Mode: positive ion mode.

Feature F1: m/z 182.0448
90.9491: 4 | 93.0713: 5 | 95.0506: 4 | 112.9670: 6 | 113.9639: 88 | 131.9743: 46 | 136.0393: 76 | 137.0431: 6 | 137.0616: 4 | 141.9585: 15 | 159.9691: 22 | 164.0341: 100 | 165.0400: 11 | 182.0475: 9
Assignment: Likely DIBOA, O=C1C(O)Oc2ccccc2N1O (C8H7NO4, [M+H]+). Some main peaks are unassigned, so the spectrum may be mixed. Observed at 1.1 min.

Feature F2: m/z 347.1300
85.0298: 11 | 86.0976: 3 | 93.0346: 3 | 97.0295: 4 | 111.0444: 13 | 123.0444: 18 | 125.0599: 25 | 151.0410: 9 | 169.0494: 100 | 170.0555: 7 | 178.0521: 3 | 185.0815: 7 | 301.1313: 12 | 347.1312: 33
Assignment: Tentative composition C13H24NaO9+. This scan alone may not settle the call. Observed at 1.2 min.
Annotated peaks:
  347.1312: precursor
  185.0815: C9H13O4+ (loss of C4H11NaO5)
  169.0494: C8H9O4+ (loss of C5H15NaO5)
  125.0599: C7H9O2+
  123.0444: C7H7O2+
  111.0444: C6H7O2+

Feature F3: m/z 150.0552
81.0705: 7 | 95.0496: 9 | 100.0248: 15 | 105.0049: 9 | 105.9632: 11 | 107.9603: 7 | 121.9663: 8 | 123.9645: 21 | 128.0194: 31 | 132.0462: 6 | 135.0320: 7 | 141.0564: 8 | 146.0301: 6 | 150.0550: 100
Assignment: Tentative composition C8H8NO2+. Another ion of the same compound would help confirm this. Observed at 1.2 min.

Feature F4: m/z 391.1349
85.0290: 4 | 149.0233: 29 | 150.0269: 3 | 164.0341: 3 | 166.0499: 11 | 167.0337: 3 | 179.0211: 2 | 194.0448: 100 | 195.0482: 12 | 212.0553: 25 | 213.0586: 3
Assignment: [M+NH4]+ of C15H19NO10; probably DIMBOA + O-Hex, COc1ccc2c(c1)OC(OC1OC(CO)C(O)C(O)C1O)C(=O)N2O or a near isomer. Observed at 1.2 min.
Annotated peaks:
  212.0553: C9H10NO5+ (loss of C6H13NO5)
  194.0448: C9H8NO4+ (loss of C6H15NO6)
  166.0499: C8H8NO3+
  149.0233: C8H5O3+
Candidates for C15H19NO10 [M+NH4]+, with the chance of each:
  0.71 DIMBOA + O-Hex, COc1ccc2c(c1)OC(OC1OC(CO)C(O)C(O)C1O)C(=O)N2O
  0.05 COc1ccc2c(c1)OC(O)C(=O)N2OC1OC(CO)C(O)C(O)C1O
  0.04 COc1ccc2c(c1)ON(O)C(=O)C2OC1OC(CO)C(O)C(O)C1O
  0.20 not listed

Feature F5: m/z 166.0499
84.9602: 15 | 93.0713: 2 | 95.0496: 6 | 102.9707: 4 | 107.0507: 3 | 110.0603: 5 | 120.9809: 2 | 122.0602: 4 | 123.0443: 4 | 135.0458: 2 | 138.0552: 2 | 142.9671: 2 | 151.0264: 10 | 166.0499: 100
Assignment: Composition C8H8NO3+; not identified further. May be an in-source fragment. Observed at 1.2 min.
Annotated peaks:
  166.0499: precursor
  151.0264: C7H5NO3+•
  138.0552: C7H8NO2+ (loss of CO)
  123.0443: C7H7O2+ (loss of HNCO)
  122.0602: C7H8NO+ (loss of CO2)
  110.0603: C6H8NO+ (loss of C2O2)
  95.0496: C6H7O+ (loss of C2HNO2)

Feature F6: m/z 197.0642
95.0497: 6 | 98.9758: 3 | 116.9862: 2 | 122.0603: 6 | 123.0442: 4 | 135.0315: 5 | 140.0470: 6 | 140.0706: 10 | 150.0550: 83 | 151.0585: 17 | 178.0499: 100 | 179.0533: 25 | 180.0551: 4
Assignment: Likely formula C9H9NO4 ([M+H]+, ion C9H10NO4+). The selected precursor is its M+1 isotope peak. Observed at 1.3 min.

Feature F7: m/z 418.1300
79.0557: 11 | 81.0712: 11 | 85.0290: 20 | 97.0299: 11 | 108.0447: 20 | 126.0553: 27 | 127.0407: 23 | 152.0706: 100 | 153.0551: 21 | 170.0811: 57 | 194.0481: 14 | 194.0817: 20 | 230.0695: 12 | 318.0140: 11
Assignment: Low-mass fragments fit 153.0551 C8H9O3+, 126.0553 C6H8NO2+, 108.0447 C6H6NO+, 85.0290 C4H5O2+. Observed at 1.3 min.

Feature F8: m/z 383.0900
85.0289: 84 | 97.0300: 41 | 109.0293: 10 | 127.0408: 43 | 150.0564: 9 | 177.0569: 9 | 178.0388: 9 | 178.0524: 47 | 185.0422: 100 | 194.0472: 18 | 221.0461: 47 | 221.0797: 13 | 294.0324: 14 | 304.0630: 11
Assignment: Low-mass fragments fit 109.0293 C6H5O2+, 85.0289 C4H5O2+. Observed at 1.3 min.

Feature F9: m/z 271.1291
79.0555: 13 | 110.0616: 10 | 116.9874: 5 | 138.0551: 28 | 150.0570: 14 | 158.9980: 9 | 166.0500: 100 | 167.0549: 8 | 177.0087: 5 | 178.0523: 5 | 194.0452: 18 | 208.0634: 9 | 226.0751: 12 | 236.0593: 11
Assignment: Likely formula C12H18N2O5 ([M+H]+, ion C12H19N2O5+). Observed at 1.4 min.
Annotated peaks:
  194.0452: C9H8NO4+ (loss of C3H11NO)
  166.0500: C8H8NO3+ (loss of C4H11NO2)
  138.0551: C7H8NO2+ (loss of C5H11NO3)

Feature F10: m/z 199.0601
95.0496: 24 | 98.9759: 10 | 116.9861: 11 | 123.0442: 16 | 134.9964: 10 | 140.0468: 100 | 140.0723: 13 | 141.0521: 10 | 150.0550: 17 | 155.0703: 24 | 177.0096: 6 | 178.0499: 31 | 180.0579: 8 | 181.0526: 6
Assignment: Tentatively Syringic acid, COc1cc(C(=O)O)cc(OC)c1O (C9H10O5, [M+H]+). Observed at 1.5 min.
Annotated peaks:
  155.0703: C8H11O3+ (loss of CO2)
  140.0468: C7H8O3+•
  123.0442: C7H7O2+ (loss of C2H4O3)
  95.0496: C6H7O+ (loss of C3H4O4)
Candidates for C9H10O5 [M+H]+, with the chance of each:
  0.58 Syringic acid, COc1cc(C(=O)O)cc(OC)c1O
  0.19 3-Hydroxy-4,5-dimethoxybenzoic acid, COc1cc(C(=O)O)cc(O)c1OC
  0.23 not listed

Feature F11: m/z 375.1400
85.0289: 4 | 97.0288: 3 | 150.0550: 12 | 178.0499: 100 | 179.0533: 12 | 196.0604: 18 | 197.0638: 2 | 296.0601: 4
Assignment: [M+NH4]+ of C15H19NO9; probably HMBOA + O-Hex, COc1ccc2c(c1)OC(OC1OC(CO)C(O)C(O)C1O)C(=O)N2 or a near isomer. Observed at 1.5 min.
Annotated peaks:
  196.0604: C9H10NO4+ (loss of C6H13NO5)
  178.0499: C9H8NO3+ (loss of C6H15NO6)
  150.0550: C8H8NO2+
  85.0289: C4H5O2+
Candidates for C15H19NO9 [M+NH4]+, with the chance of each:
  0.70 HMBOA + O-Hex, COc1ccc2c(c1)OC(OC1OC(CO)C(O)C(O)C1O)C(=O)N2
  0.05 CON1C(=O)C(OC2OC(CO)C(O)C(O)C2O)Oc2ccccc21
  0.04 COc1ccc2c(c1)OC(C1OC(CO)C(O)C(O)C1O)C(=O)N2O
  0.21 not listed

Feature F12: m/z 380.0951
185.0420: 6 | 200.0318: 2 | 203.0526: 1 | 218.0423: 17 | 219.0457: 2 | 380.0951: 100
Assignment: [M+Na]+ of C15H19NO9; probably HMBOA + O-Hex, COc1ccc2c(c1)OC(OC1OC(CO)C(O)C(O)C1O)C(=O)N2 or a near isomer. Observed at 1.5 min.
Annotated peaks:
  380.0951: precursor
  218.0423: C9H9NNaO4+ (loss of C6H10O5)
  200.0318: C9H7NNaO3+ (loss of C6H12O6)
  185.0420: C6H10NaO5+ (loss of C9H9NO4)
Candidates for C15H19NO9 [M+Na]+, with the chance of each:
  0.70 HMBOA + O-Hex, COc1ccc2c(c1)OC(OC1OC(CO)C(O)C(O)C1O)C(=O)N2
  0.08 cyclo-dopa 5-O-glucoside, O=C(O)C1Cc2cc(OC3OC(CO)C(O)C(O)C3O)c(O)cc2N1
  0.03 O=C1Nc2ccc(CO)cc2OC1OC1OC(CO)C(O)C(O)C1O
  0.19 not listed

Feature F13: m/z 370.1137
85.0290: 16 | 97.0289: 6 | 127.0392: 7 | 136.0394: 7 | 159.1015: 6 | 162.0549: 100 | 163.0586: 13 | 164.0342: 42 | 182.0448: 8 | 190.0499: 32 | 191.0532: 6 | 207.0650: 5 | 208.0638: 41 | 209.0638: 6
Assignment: Likely formula C16H19NO9 ([M+H]+, ion C16H20NO9+). This scan alone may not settle the call. Observed at 1.6 min.
Annotated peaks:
  207.0650: C11H11O4+ (loss of C5H9NO5)
  190.0499: C10H8NO3+ (loss of C6H12O6)
  182.0448: C8H8NO4+ (loss of C8H12O5)
  164.0342: C8H6NO3+
  162.0549: C9H8NO2+
  159.1015: C8H15O3+
  136.0394: C7H6NO2+
  127.0392: C6H7O3+
  97.0289: C5H5O2+
  85.0290: C4H5O2+
Candidates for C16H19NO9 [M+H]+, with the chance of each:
  0.13 7-hydroxy-2-oxindole-3-acetic acid beta-glucoside, O=C(O)CC1C(=O)Nc2c(OC3OC(CO)C(O)C(O)C3O)cccc21
  0.87 not listed

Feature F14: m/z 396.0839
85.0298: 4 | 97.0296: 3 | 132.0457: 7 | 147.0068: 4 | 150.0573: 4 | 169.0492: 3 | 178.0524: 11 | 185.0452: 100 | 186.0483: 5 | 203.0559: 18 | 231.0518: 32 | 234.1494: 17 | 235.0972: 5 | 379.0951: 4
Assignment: Unknown. Observed at 1.6 min.

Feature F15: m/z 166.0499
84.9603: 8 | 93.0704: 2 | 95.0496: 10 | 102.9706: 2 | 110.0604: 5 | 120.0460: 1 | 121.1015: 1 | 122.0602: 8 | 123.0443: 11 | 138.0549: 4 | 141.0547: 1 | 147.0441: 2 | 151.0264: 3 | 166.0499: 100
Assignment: Likely formula C8H7NO3 ([M+H]+, ion C8H8NO3+). This scan alone may not settle the call. Observed at 1.6 min.
Annotated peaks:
  166.0499: precursor
  151.0264: C7H5NO3+•
  138.0549: C7H8NO2+ (loss of CO)
  123.0443: C7H7O2+ (loss of HNCO)
  122.0602: C7H8NO+ (loss of CO2)
  110.0604: C6H8NO+ (loss of C2O2)
  95.0496: C6H7O+ (loss of C2HNO2)
Candidates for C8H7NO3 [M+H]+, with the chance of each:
  0.26 Coixol, COc1ccc2nc(O)oc2c1
  0.05 5-methoxy-3H-1,3-benzoxazol-2-one, COc1ccc2oc(=O)[nH]c2c1
  0.69 not listed

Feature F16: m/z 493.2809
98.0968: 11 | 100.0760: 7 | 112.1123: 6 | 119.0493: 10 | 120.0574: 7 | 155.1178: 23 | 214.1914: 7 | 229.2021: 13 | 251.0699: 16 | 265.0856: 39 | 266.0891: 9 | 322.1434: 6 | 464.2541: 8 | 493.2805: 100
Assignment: [M+H]+ of C28H36N4O4; a weak lead is O=C1C2c3cc(ccc3OC2c2ccc(O)cc2)C2CC(O)=NCCCN1CCCCNCCCN2 or something close to it. Observed at 1.7 min.
Annotated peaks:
  493.2805: precursor
  464.2541: C27H34N3O4+ (loss of CH3N)
  265.0856: C17H13O3+
  251.0699: C16H11O3+
  229.2021: C11H25N4O+
  214.1914: C11H24N3O+
  155.1178: C8H15N2O+
  120.0574: C8H8O+•
  119.0493: C8H7O+
  112.1123: C7H14N+
  100.0760: C5H10NO+
  98.0968: C6H12N+
Candidates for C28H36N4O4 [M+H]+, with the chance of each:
  0.35 O=C1C2c3cc(ccc3OC2c2ccc(O)cc2)C2CC(O)=NCCCN1CCCCNCCCN2
  0.12 O=C1CC2NCCCNCCCCN(CCCN1)C(=O)C=Cc1ccc(O)c(c1)Oc1ccc2cc1
  0.11 O=C1CC2NCCCNCCCCN(CCCN1)C(=O)C1c3c(cccc32)OC1c1ccc(O)cc1
  0.06 O=C1CC2NCCCCNCCCN(CCCN1)C(=O)C1c3cc2ccc3OC1c1ccc(O)cc1
  0.36 not listed

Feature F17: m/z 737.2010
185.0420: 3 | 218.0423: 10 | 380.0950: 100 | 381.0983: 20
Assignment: Tentative composition C30H38N2NaO18+. Observed at 1.7 min.
Annotated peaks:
  380.0950: C15H19NNaO9+
  218.0423: C9H9NNaO4+

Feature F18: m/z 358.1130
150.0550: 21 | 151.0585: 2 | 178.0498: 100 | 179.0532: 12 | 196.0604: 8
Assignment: [M+H]+ of C15H19NO9; probably HMBOA + O-Hex, COc1ccc2c(c1)OC(OC1OC(CO)C(O)C(O)C1O)C(=O)N2 or a near isomer. Observed at 1.7 min.
Annotated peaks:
  196.0604: C9H10NO4+ (loss of C6H10O5)
  178.0498: C9H8NO3+ (loss of C6H12O6)
  150.0550: C8H8NO2+
Candidates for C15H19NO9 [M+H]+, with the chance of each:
  0.75 HMBOA + O-Hex, COc1ccc2c(c1)OC(OC1OC(CO)C(O)C(O)C1O)C(=O)N2
  0.03 COc1ccc2c(c1)OC(C1OC(CO)C(O)C(O)C1O)C(=O)N2O
  0.22 not listed

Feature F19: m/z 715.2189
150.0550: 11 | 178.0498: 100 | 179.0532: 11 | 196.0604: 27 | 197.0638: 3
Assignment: Tentative composition C30H39N2O18+. Observed at 1.8 min.
Annotated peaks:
  196.0604: C9H10NO4+
  178.0498: C9H8NO3+
  150.0550: C8H8NO2+
Candidates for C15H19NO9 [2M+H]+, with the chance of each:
  0.30 HMBOA + O-Hex, COc1ccc2c(c1)OC(OC1OC(CO)C(O)C(O)C1O)C(=O)N2
  0.03 COc1ccc2c(c1)OC(C1OC(CO)C(O)C(O)C1O)C(=O)N2O
  0.03 CON1C(=O)C(OC2OC(CO)C(O)C(O)C2O)Oc2ccccc21
  0.64 not listed

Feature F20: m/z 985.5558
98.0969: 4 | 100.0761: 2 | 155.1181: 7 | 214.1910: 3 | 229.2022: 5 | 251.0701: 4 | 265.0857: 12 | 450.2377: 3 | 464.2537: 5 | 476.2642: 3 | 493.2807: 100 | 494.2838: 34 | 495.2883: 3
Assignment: Tentative composition C56H73N8O8+. Observed at 1.8 min.
Annotated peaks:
  251.0701: C16H11O3+
  229.2022: C11H25N4O+
  155.1181: C8H15N2O+

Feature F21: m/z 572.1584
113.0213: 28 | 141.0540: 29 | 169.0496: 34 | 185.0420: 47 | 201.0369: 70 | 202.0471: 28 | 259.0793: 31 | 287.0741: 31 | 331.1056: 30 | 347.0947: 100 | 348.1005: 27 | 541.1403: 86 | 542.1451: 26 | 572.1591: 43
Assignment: Tentative composition C22H31NNaO15+. Observed at 1.8 min.
Annotated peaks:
  572.1591: precursor
  541.1403: C21H28NNaO14+•
  347.0947: C12H20NaO10+
  287.0741: C10H16NaO8+
  259.0793: C9H16NaO7+
  202.0471: C9H9NNaO3+
  201.0369: C6H10NaO6+
  185.0420: C6H10NaO5+
  169.0496: C8H9O4+
  141.0540: C7H9O3+
  113.0213: C3H6NaO3+

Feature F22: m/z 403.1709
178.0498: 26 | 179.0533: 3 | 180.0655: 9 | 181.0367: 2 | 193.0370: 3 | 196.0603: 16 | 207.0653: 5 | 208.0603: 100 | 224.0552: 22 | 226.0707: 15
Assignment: Tentative composition C17H27N2O9+. This scan alone may not settle the call. Observed at 1.8 min.
Annotated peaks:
  226.0707: C10H12NO5+ (loss of C7H15NO4)
  224.0552: C10H10NO5+ (loss of C7H17NO4)
  208.0603: C10H10NO4+ (loss of C7H17NO5)
  207.0653: C11H11O4+ (loss of C6H16N2O5)
  196.0603: C9H10NO4+
  180.0655: C9H10NO3+
  178.0498: C9H8NO3+

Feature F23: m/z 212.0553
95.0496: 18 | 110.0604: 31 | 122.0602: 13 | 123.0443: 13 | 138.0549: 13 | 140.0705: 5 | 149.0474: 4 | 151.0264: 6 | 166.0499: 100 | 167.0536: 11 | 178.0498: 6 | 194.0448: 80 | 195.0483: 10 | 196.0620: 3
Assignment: Likely DIMBOA, COc1ccc2c(c1)OC(O)C(=O)N2O (C9H9NO5, [M+H]+). Class: Benzoxazines. Observed at 1.8 min.
Annotated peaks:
  194.0448: C9H8NO4+ (loss of H2O)
  166.0499: C8H8NO3+ (loss of CH2O2)
  140.0705: C7H10NO2+ (loss of C2O3)
  138.0549: C7H8NO2+ (loss of C2H2O3)
  123.0443: C7H7O2+ (loss of C2H3NO3)
  122.0602: C7H8NO+ (loss of C2H2O4)
  110.0604: C6H8NO+ (loss of C3H2O4)
  95.0496: C6H7O+ (loss of C3H3NO4)
Candidates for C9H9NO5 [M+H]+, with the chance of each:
  0.79 DIMBOA, COc1ccc2c(c1)OC(O)C(=O)N2O
  0.21 not listed

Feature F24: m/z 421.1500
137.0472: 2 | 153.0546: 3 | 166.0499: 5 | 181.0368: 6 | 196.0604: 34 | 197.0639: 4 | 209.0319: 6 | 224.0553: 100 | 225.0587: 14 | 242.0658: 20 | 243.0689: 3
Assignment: Formula candidates: C22H21N4O5+, score 0.39. Observed at 1.8 min.

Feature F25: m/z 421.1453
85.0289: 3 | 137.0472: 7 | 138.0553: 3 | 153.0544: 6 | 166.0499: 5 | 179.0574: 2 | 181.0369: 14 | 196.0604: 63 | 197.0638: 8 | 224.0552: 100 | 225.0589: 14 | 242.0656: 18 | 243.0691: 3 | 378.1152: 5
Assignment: [M+NH4]+ of C16H21NO11; probably COc1ccc2c(c1OC)OC(OC1OC(CO)C(O)C(O)C1O)C(=O)N2O or a near isomer. Observed at 1.9 min.
Annotated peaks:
  242.0656: C10H12NO6+ (loss of C6H13NO5)
  224.0552: C10H10NO5+ (loss of C6H15NO6)
  196.0604: C9H10NO4+
  181.0369: C8H7NO4+•
  166.0499: C8H8NO3+
  153.0544: C8H9O3+
Candidates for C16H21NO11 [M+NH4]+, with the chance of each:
  0.72 COc1ccc2c(c1OC)OC(OC1OC(CO)C(O)C(O)C1O)C(=O)N2O
  0.28 not listed

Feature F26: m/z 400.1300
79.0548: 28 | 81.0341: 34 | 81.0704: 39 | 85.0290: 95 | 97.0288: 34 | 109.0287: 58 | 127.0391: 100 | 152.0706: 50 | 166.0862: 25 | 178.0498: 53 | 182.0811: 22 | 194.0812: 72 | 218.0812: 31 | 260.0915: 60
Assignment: Low-mass fragments fit 127.0391 C6H7O3+, 109.0287 C6H5O2+, 97.0288 C5H5O2+, 85.0290 C4H5O2+, 81.0704 C6H9+, 81.0341 C5H5O+, 79.0548 C6H7+. Formula candidates: C22H23ClNO4+, score 0.20; C23H18N3O4+, score 0.17. Observed at 1.9 min.

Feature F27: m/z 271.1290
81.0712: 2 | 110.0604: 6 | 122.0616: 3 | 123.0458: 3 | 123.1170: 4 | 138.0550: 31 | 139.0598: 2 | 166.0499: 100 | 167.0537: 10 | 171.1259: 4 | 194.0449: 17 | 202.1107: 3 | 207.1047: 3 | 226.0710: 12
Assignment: Tentative composition C12H19N2O5+. Observed at 1.9 min.
Annotated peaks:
  226.0710: C10H12NO5+ (loss of C2H7N)
  194.0449: C9H8NO4+ (loss of C3H11NO)
  166.0499: C8H8NO3+ (loss of C4H11NO2)
  138.0550: C7H8NO2+ (loss of C5H11NO3)
  123.1170: C9H15+ (loss of C3H4N2O5)
  110.0604: C6H8NO+ (loss of C6H11NO4)
Candidates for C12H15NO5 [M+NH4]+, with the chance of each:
  0.11 CCOC1Oc2cc(OC)ccc2N(OC)C1=O (in silico)
  0.89 not listed

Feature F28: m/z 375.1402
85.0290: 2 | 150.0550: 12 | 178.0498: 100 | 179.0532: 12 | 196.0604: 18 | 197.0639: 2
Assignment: [M+NH4]+ of C15H19NO9; probably HMBOA + O-Hex, COc1ccc2c(c1)OC(OC1OC(CO)C(O)C(O)C1O)C(=O)N2 or a near isomer. Observed at 2.0 min.
Annotated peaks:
  196.0604: C9H10NO4+ (loss of C6H13NO5)
  178.0498: C9H8NO3+ (loss of C6H15NO6)
  150.0550: C8H8NO2+
Candidates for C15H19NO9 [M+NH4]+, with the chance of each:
  0.71 HMBOA + O-Hex, COc1ccc2c(c1)OC(OC1OC(CO)C(O)C(O)C1O)C(=O)N2
  0.05 CON1C(=O)C(OC2OC(CO)C(O)C(O)C2O)Oc2ccccc21
  0.04 COc1ccc2c(c1)OC(C1OC(CO)C(O)C(O)C1O)C(=O)N2O
  0.20 not listed

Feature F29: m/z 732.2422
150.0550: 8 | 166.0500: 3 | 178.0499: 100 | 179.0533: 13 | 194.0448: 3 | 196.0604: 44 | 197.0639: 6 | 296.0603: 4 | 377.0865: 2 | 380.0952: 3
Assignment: Tentative composition C30H42N3O18+. Another ion of the same compound would help confirm this. Observed at 2.0 min.
Annotated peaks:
  196.0604: C9H10NO4+
  178.0499: C9H8NO3+
  150.0550: C8H8NO2+

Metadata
Source: Zea mays
Acquired on: Q-Exactive
Method: Q-Exactive LC-MS/MS
Health: infected
Study: 3D-Maize I
MassIVE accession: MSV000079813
